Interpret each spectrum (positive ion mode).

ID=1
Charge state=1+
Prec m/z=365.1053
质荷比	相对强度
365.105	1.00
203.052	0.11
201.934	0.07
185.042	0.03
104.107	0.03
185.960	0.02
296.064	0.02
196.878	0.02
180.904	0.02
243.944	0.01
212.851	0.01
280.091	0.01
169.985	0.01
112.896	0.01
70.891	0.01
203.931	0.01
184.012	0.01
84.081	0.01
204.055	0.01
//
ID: Likely formula C12H22O11 ([M+Na]+, ion C12H22NaO11+). tR 0.3 min.

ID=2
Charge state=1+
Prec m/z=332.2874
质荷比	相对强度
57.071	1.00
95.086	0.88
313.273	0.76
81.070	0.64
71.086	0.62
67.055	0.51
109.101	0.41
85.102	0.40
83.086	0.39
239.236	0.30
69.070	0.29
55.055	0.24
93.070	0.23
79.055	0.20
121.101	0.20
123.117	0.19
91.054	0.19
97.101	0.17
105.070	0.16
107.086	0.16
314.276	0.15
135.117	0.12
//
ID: Tentative composition C19H39O4+. What was isolated is the M+1 isotope of that ion. Confidence 0.76. tR 0.2 min.

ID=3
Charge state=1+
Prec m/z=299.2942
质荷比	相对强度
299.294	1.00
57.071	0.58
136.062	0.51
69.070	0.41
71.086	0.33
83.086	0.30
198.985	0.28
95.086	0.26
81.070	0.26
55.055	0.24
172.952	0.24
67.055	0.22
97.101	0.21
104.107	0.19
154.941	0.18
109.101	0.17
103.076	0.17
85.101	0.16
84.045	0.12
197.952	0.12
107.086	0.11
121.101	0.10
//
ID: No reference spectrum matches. No formula scored well. Small ions: 103.076 C5H11O2+, 97.101 C7H13+, 95.086 C7H11+, 85.101 C6H13+, 84.045 C4H6NO+, 83.086 C6H11+, 81.070 C6H9+, 71.086 C5H11+, 69.070 C5H9+, 67.055 C5H7+, 57.071 C4H9+, 55.055 C4H7+. Possible markers: 84.045 (glutamate or glutamine fragment). tR 0.2 min.

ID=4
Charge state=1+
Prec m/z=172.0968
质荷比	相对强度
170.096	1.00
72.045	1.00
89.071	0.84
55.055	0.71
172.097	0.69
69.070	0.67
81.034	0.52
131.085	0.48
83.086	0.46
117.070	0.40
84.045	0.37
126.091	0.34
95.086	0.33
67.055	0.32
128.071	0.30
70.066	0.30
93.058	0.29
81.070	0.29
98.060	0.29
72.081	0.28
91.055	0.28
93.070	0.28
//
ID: Likely formula C8H13NO3 ([M+H]+, ion C8H14NO3+). Confidence 0.71. tR 0.2 min.
Peaks:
  m/z 55.055 C4H7+
  m/z 67.055 C5H7+
  m/z 69.070 C5H9+
  m/z 70.066 C4H8N+
  m/z 72.045 C3H6NO+
  m/z 72.081 C4H10N+
  m/z 81.034 C5H5O+ (loss of C3H9NO2)
  m/z 81.070 C6H9+ (loss of C2H5NO3)
  m/z 83.086 C6H11+ (loss of C2H3NO3)
  m/z 84.045 C4H6NO+ (loss of C4H8O2)
  m/z 91.055 C7H7+ (loss of CH7NO3)
  m/z 93.058 C6H7N+•
  m/z 93.070 C7H9+ (loss of CH5NO3)
  m/z 95.086 C7H11+ (loss of CH3NO3)
  m/z 98.060 C5H8NO+ (loss of C3H6O2)
  m/z 126.091 C7H12NO+ (loss of CH2O2)
  m/z 128.071 C6H10NO2+ (loss of C2H4O)
  m/z 172.097 C8H14NO3+ precursor

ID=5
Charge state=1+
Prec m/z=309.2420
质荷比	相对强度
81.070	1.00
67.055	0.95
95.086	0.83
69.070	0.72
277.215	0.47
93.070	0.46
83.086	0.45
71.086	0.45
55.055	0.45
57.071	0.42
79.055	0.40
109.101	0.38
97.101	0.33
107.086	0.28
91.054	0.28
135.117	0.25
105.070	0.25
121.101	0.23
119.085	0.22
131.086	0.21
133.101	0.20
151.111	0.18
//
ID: Tentatively the lipid FA 18:3;O methyl ester (C19H32O3, [M+H]+). Confidence 0.63. tR 0.1 min.
Peaks:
  m/z 55.055 C4H7+
  m/z 57.071 C4H9+
  m/z 67.055 C5H7+
  m/z 69.070 C5H9+
  m/z 71.086 C5H11+
  m/z 79.055 C6H7+
  m/z 81.070 C6H9+
  m/z 83.086 C6H11+
  m/z 91.054 C7H7+
  m/z 93.070 C7H9+
  m/z 95.086 C7H11+
  m/z 97.101 C7H13+
  m/z 105.070 C8H9+
  m/z 107.086 C8H11+
  m/z 109.101 C8H13+
  m/z 119.085 C9H11+
  m/z 121.101 C9H13+
  m/z 131.086 C10H11+
  m/z 133.101 C10H13+
  m/z 135.117 C10H15+
  m/z 151.111 C10H15O+

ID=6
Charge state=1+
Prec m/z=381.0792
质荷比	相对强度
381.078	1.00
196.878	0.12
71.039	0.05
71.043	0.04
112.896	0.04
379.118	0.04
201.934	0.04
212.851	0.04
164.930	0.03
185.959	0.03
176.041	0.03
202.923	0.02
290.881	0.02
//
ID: Likely inorganic or metal-containing ion. Confidence 0.65. tR 0.3 min.

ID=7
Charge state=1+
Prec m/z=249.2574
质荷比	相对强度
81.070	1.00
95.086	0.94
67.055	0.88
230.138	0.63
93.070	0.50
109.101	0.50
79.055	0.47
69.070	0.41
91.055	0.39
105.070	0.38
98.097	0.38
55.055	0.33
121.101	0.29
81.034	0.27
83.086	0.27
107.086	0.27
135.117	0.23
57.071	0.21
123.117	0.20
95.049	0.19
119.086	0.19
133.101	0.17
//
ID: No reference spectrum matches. No formula scored well. Small ions: 135.117 C10H15+, 123.117 C9H15+, 121.101 C9H13+, 109.101 C8H13+, 107.086 C8H11+, 95.086 C7H11+, 93.070 C7H9+, 83.086 C6H11+, 81.070 C6H9+, 79.055 C6H7+, 69.070 C5H9+, 67.055 C5H7+, 57.071 C4H9+, 55.055 C4H7+. tR 0.1 min.

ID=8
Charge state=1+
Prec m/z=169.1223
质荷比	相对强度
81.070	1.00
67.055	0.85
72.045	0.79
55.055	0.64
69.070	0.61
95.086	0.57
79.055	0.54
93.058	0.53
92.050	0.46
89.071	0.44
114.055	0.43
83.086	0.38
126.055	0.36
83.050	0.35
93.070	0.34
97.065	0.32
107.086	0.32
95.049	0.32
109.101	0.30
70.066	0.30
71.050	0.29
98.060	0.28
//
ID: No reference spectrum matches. No formula scored well. Losses from the precursor: C2H4O2 to 109.101. Small ions: 109.101 C8H13+, 107.086 C8H11+, 98.060 C5H8NO+, 97.065 C6H9O+, 95.086 C7H11+, 95.049 C6H7O+, 93.070 C7H9+, 83.086 C6H11+, 83.050 C5H7O+, 81.070 C6H9+, 79.055 C6H7+, 71.050 C4H7O+, 69.070 C5H9+, 67.055 C5H7+, 55.055 C4H7+. tR 0.2 min.

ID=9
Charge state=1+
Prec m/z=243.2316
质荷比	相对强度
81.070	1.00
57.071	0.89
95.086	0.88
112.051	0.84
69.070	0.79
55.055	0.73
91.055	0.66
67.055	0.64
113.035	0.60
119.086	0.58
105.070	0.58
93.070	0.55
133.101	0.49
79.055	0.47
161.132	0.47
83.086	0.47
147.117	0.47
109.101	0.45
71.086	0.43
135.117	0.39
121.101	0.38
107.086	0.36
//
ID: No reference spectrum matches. No formula scored well. Small ions: 83.086 C6H11+, 71.086 C5H11+, 69.070 C5H9+, 57.071 C4H9+, 55.055 C4H7+. tR 0.1 min.

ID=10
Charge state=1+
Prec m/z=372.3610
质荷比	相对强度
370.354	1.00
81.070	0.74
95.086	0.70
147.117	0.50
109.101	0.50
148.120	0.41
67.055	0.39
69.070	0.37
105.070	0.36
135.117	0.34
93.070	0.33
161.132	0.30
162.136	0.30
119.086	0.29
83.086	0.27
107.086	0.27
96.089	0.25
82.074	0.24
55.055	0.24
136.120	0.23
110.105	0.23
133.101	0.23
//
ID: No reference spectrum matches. No formula scored well. Small ions: 161.132 C12H17+, 147.117 C11H15+, 135.117 C10H15+, 133.101 C10H13+, 119.086 C9H11+, 109.101 C8H13+, 107.086 C8H11+, 105.070 C8H9+, 95.086 C7H11+, 93.070 C7H9+, 83.086 C6H11+, 81.070 C6H9+, 69.070 C5H9+, 67.055 C5H7+, 55.055 C4H7+. tR 0.2 min.

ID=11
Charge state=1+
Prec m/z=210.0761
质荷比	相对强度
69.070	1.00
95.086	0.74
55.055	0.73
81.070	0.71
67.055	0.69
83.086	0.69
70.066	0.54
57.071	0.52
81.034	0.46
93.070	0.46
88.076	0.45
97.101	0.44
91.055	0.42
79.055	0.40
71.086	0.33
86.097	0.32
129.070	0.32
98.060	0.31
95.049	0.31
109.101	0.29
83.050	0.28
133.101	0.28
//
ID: Tentative composition C10H12NO4+. The call may need more than this one scan. Confidence 0.58. tR 0.1 min.
Peaks:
  m/z 55.055 C4H7+
  m/z 57.071 C4H9+
  m/z 67.055 C5H7+
  m/z 69.070 C5H9+
  m/z 70.066 C4H8N+
  m/z 79.055 C6H7+
  m/z 81.034 C5H5O+
  m/z 81.070 C6H9+
  m/z 83.050 C5H7O+
  m/z 91.055 C7H7+
  m/z 93.070 C7H9+
  m/z 95.049 C6H7O+
  m/z 95.086 C7H11+
  m/z 98.060 C5H8NO+

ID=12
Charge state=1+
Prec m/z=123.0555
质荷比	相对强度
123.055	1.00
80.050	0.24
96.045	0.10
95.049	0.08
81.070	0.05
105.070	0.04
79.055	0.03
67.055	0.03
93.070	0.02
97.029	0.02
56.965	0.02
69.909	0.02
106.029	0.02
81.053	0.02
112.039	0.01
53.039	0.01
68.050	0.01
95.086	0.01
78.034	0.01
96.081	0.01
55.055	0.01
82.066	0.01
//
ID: [M+H]+ of C6H6N2O; a weak lead is Nicotinamide, NC(=O)c1cccnc1 or something close to it. Class: Pyridines and derivatives. Confidence 0.66. tR 0.2 min.
Peaks:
  m/z 53.039 C4H5+ (loss of C2H2N2O)
  m/z 67.055 C5H7+ (loss of CN2O)
  m/z 68.050 C4H6N+ (loss of C2HNO)
  m/z 78.034 C5H4N+ (loss of CH3NO)
  m/z 80.050 C5H6N+ (loss of HNCO)
  m/z 96.045 C5H6NO+ (loss of HCN)
  m/z 106.029 C6H4NO+ (loss of NH3)
  m/z 123.055 C6H7N2O+ precursor
Ranked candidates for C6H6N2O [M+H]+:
  0.43 Nicotinamide, NC(=O)c1cccnc1
  0.57 not listed

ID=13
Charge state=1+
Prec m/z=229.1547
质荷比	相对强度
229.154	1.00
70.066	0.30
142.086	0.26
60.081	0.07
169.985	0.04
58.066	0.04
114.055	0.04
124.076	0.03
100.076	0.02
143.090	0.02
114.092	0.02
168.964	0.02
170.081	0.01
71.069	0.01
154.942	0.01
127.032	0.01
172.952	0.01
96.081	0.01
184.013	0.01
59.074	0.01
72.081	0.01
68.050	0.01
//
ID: Tentatively Tmap, CC(C(=O)N1CCCC1C(=O)[O-])[N+](C)(C)C (C11H21N2O3, [M]+). Class: Carboxylic acids and derivatives. Confidence 0.69. tR 0.3 min.
Peaks:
  m/z 58.066 C3H8N+
  m/z 60.081 C3H10N+
  m/z 70.066 C4H8N+
  m/z 100.076 C5H10NO+
  m/z 114.055 C5H8NO2+
  m/z 114.092 C6H12NO+
  m/z 124.076 C7H10NO+
  m/z 142.086 C7H12NO2+ (loss of C4H9NO)
  m/z 170.081 C8H12NO3+ (loss of C3H9N)
  m/z 229.154 C11H21N2O3+ precursor
Ranked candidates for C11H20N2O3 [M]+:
  0.69 Tmap, CC(C(=O)N1CCCC1C(=O)[O-])[N+](C)(C)C
  0.31 not listed

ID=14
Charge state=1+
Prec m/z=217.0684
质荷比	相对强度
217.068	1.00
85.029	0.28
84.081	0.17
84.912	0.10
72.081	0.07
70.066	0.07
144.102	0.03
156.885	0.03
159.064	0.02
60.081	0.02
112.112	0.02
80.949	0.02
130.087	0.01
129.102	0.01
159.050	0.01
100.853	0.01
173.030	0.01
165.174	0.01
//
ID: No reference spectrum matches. No formula scored well. Small ions: 70.066 C4H8N+. Possible markers: 70.066 (proline immonium). tR 0.3 min.

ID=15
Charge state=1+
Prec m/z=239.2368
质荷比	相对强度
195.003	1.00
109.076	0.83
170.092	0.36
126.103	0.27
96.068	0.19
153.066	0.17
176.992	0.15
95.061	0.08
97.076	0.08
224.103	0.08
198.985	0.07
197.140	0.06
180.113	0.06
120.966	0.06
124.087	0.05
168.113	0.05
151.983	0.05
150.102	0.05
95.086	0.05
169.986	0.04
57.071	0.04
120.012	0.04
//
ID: Composition C16H31O+; not identified further. This scan alone may not settle the call. Much of the strong signal is not assigned to this ion. tR 0.2 min.

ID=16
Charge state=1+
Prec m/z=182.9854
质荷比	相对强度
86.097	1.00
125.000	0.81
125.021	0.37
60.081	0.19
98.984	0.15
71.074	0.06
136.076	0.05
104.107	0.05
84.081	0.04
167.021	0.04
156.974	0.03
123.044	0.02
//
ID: Likely iron adduct ion: FeC5H7N2O2+. This scan alone may not settle the call. Confidence 0.91. tR 0.2 min.

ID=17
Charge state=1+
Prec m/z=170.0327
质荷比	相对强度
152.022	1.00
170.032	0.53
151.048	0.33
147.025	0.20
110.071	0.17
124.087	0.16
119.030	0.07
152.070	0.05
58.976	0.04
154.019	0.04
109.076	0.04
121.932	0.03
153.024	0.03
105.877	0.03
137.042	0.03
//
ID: Tentative composition C4H9KN3O2+. This ion alone may not settle the call. Confidence 0.51. tR 0.3 min.
Peaks:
  m/z 152.022 C4H7KN3O+ (loss of H2O)
  m/z 170.032 C4H9KN3O2+ precursor

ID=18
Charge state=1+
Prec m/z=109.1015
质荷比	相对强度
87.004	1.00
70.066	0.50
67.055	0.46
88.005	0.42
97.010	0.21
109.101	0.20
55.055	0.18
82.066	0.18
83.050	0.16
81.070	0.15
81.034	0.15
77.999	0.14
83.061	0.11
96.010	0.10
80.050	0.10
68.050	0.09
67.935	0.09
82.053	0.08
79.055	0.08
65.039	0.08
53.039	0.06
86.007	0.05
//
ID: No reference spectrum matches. No formula scored well. Losses from the precursor: C2H4 to 81.070, C3H6 to 67.055. Small ions: 81.070 C6H9+, 79.055 C6H7+, 67.055 C5H7+, 65.039 C5H5+, 55.055 C4H7+, 53.039 C4H5+. tR 0.2 min.

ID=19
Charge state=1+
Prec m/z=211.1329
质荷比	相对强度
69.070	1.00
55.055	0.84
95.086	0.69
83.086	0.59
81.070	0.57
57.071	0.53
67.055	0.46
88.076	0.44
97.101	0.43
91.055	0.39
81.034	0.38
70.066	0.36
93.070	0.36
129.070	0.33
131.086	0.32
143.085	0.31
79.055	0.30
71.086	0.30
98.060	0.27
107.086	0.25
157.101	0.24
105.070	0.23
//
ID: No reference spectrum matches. No formula scored well. Losses from the precursor: 3 H2O to 157.101. Small ions: 107.086 C8H11+, 105.070 C8H9+, 97.101 C7H13+, 95.086 C7H11+, 93.070 C7H9+, 91.055 C7H7+, 88.076 C4H10NO+, 83.086 C6H11+, 81.070 C6H9+, 81.034 C5H5O+, 79.055 C6H7+, 71.086 C5H11+, 69.070 C5H9+, 67.055 C5H7+, 57.071 C4H9+, 55.055 C4H7+. Possible markers: 91.055 (benzyl or tropylium). tR 0.1 min.

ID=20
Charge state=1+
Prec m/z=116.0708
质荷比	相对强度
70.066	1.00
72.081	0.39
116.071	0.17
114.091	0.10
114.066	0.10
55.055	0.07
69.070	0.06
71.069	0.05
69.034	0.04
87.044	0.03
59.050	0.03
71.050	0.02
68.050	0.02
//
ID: Tentatively Proline, O=C(O)C1CCCN1 (C5H9NO2, [M+H]+). Class: Carboxylic acids and derivatives. Confidence 0.68. tR 0.2 min.
Peaks:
  m/z 55.055 C4H7+ (loss of CH3NO2)
  m/z 69.034 C4H5O+ (loss of CH5NO)
  m/z 70.066 C4H8N+ (loss of CH2O2)
  m/z 72.081 C4H10N+ (loss of CO2)
  m/z 116.071 C5H10NO2+ precursor
Ranked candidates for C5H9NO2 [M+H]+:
  0.68 Proline, O=C(O)C1CCCN1
  0.04 2-imino-3-methylbutanoic acid, CC(C)C(=N)C(=O)O
  0.03 2-(prop-1-enylamino)acetic acid, CC=CNCC(=O)O
  0.25 not listed

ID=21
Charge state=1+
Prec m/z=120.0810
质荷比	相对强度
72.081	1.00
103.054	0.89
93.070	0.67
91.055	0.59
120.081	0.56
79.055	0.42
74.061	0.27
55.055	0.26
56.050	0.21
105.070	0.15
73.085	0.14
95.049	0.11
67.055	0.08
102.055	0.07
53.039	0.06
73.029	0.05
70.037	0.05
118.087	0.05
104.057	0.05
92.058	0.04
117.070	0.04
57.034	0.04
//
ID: Composition C8H10N+; not identified further. Confidence 0.99. tR 0.2 min.
Peaks:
  m/z 53.039 C4H5+ (loss of C4H5N)
  m/z 55.055 C4H7+ (loss of C4H3N)
  m/z 56.050 C3H6N+ (loss of C5H4)
  m/z 67.055 C5H7+ (loss of C3H3N)
  m/z 79.055 C6H7+ (loss of C2H3N)
  m/z 91.055 C7H7+ (loss of CH3N)
  m/z 93.070 C7H9+ (loss of HCN)
  m/z 103.054 C8H7+ (loss of NH3)
  m/z 120.081 C8H10N+ precursor

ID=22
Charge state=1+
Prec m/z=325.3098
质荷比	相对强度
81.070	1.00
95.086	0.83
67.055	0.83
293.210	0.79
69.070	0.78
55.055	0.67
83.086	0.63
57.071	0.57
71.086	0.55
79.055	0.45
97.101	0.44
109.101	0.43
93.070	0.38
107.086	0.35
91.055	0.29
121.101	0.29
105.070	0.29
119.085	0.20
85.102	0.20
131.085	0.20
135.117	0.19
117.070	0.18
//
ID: Composition C21H41O2+; not identified further. Class: Fatty Acyls. Confidence 0.95. tR 0.1 min.
Peaks:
  m/z 55.055 C4H7+
  m/z 57.071 C4H9+
  m/z 67.055 C5H7+
  m/z 69.070 C5H9+
  m/z 71.086 C5H11+
  m/z 79.055 C6H7+
  m/z 81.070 C6H9+
  m/z 83.086 C6H11+
  m/z 85.102 C6H13+
  m/z 91.055 C7H7+
  m/z 93.070 C7H9+
  m/z 95.086 C7H11+
  m/z 97.101 C7H13+
  m/z 105.070 C8H9+
  m/z 107.086 C8H11+
  m/z 109.101 C8H13+
  m/z 119.085 C9H11+
  m/z 121.101 C9H13+
  m/z 135.117 C10H15+

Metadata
Organism or sample type: Mus musculus
MS platform: Q Exactive Plus
Study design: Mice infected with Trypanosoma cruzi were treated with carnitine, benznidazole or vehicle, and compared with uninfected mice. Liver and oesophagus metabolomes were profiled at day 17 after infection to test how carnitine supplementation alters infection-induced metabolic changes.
Time: 17 days after infection
Health: acute Chagas disease
Treatment: infected, vehicle (water)
Strain: C3H/HeJ
Material: oesophagus
Method: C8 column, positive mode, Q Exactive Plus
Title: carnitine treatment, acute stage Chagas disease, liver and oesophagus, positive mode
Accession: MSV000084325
